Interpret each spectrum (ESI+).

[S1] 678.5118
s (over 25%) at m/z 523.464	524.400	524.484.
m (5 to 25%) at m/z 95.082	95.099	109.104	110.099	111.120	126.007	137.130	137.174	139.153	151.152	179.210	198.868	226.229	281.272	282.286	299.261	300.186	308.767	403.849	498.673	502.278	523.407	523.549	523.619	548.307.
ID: The ion is C36H73NO8P+. A better scan would help confirm this. tR 6.4 min.

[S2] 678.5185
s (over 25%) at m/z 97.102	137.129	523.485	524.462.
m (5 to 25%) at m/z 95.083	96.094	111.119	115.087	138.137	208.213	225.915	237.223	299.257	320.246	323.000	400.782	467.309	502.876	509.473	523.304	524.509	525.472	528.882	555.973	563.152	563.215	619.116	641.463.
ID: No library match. Formula: undetermined. Low-mass fragments fit 115.087 C5H11N2O+, 97.102 C7H13+. tR 6.2 min.

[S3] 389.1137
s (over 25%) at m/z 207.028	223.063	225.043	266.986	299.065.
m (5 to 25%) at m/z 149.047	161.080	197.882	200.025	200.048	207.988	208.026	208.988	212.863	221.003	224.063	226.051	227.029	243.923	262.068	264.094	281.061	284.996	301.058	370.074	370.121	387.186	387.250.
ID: Best ion formula, uncertain: C20H16F3N2O3+. A better scan would help confirm this. Confidence 0.73. tR 6.5 min.
Structure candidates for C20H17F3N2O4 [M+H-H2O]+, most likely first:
- floctafenine, O=C(OCC(O)CO)c1ccccc1Nc1ccnc2c(C(F)(F)F)cccc12: 0.12
- something else: 0.88

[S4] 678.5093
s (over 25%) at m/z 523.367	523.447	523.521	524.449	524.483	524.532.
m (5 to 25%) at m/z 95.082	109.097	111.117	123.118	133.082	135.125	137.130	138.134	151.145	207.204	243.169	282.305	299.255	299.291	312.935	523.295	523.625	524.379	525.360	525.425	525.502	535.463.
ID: Likely formula C36H72NO8P ([M+H]+, ion C36H73NO8P+). A better scan would help confirm this. Confidence 0.73. tR 7.4 min.

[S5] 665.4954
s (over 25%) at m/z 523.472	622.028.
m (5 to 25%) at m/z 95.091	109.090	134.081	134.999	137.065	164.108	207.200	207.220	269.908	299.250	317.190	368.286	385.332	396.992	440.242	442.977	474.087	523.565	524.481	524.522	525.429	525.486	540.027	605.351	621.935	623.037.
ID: Best ion formula, uncertain: C35H71NO8P+. The selected precursor is its M+1 isotope peak. tR 6.5 min.

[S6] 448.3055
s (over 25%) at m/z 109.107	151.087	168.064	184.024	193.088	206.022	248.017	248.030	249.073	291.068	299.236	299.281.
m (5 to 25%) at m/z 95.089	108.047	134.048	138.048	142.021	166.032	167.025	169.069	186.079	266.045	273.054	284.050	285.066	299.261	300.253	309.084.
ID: Best ion formula, uncertain: C26H42NO5+. Much of the strong signal is not assigned to this ion. tR 8.4 min.

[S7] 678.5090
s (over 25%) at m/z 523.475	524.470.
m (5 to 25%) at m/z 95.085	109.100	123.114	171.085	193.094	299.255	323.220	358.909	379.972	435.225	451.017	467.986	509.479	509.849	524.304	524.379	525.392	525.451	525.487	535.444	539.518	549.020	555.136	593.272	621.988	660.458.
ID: Best ion formula, uncertain: C36H73NO8P+. Likely class: Glycerophospholipids. Confidence 0.79. tR 6.3 min.

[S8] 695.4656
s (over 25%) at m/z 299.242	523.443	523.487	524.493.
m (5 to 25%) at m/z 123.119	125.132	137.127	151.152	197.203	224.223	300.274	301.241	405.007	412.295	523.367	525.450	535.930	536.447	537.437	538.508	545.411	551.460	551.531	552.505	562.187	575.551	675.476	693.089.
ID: Best ion formula, uncertain: C39H68O8P+. This ion alone may not settle the call. Confidence 0.73. tR 7.6 min.

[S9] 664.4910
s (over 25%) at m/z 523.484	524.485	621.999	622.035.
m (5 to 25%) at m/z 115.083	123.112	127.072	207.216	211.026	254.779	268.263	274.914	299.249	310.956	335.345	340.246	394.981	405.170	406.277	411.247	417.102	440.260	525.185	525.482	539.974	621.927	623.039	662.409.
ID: Best ion formula, uncertain: C35H71NO8P+. Much of the strong signal is not assigned to this ion. tR 6.5 min.

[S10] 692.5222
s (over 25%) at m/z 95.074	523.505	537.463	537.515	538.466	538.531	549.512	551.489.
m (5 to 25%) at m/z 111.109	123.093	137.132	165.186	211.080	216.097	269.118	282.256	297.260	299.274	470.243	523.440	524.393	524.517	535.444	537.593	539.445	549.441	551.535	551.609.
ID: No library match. Candidate ion formulas, none certain: C37H75NO8P+ (score 0.58, explains 84%). If right, neutral C37H74NO8P, [M+H]+. tR 8.2 min.

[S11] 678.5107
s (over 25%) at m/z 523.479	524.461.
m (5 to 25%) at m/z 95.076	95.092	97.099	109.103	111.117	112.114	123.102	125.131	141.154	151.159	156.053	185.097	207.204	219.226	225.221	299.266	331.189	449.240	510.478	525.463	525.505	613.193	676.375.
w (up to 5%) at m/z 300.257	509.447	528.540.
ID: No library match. Formula: undetermined. Low-mass fragments fit 125.131 C9H17+, 111.117 C8H15+. tR 6.8 min.

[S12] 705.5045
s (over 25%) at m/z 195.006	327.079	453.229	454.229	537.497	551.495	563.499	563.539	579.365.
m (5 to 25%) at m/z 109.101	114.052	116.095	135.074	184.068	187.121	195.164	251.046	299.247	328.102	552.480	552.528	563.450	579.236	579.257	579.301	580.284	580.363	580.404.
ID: Best ion formula, uncertain: C38H74O9P+. tR 8.6 min.

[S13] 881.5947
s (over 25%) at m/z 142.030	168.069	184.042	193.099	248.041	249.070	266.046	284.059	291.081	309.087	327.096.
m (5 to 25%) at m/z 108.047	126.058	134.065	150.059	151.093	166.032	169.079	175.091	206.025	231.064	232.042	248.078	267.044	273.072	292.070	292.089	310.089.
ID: Best ion formula, uncertain: C56H81O8+. This ion alone may not settle the call. Much of the strong signal is not assigned to this ion. tR 7.4 min.

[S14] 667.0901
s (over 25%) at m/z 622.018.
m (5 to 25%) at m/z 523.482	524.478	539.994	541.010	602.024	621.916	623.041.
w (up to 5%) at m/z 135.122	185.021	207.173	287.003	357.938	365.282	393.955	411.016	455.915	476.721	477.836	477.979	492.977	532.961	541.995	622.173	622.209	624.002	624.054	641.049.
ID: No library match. Formula: undetermined. tR 5.8 min.

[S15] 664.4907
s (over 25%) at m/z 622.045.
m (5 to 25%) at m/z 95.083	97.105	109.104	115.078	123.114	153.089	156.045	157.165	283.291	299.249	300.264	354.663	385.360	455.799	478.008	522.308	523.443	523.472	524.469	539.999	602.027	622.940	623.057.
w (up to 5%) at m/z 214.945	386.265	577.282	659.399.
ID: Best ion formula, uncertain: C35H71NO8P+. Much of the strong signal is not assigned to this ion. tR 6.3 min.

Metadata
Mass spectrometer: maXis
Sample metadata: method: reverse phase C18, ESI positive, maXis Q-TOF; run type: blank
Dataset: IIN - Fungus-growing T. septentrionalis Gardens Extracts LC-MS/MS
